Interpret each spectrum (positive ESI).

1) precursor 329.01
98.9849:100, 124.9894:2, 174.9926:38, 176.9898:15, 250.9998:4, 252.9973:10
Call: Formula: undetermined. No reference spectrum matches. Observed at 32.2 min.

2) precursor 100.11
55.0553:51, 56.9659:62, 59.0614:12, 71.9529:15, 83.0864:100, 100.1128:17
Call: Formula: undetermined. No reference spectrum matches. Observed at 33.6 min.

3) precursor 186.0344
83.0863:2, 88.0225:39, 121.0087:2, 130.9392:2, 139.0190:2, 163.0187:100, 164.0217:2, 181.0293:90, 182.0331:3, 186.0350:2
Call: Reads as metal adduct ion. Confidence 0.63. Observed at 35.9 min.

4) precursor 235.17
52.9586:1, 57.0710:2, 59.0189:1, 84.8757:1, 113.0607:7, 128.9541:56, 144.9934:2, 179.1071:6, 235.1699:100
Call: By mass alone: 113.0607 C6H9O2+. Formula: undetermined. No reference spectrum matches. Observed at 40.7 min.

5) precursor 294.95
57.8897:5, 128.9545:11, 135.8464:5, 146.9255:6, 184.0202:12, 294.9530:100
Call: Reads as inorganic or metal-containing ion. Confidence 0.65. Observed at 41.4 min.

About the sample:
Source: Sphingomonas_sp
Instrument: Q Exactive
Study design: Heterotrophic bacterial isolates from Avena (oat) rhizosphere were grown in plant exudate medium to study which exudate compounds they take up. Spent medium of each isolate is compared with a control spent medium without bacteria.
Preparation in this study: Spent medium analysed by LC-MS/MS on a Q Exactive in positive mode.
Method: Q Exactive, positive mode, LC-MS/MS
Material: spent medium
Strain: URHD0057
Treatment: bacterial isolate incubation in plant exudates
Project: Avena isolates exudates uptake
Tags: Avena, isolates, exudates, uptake
Repository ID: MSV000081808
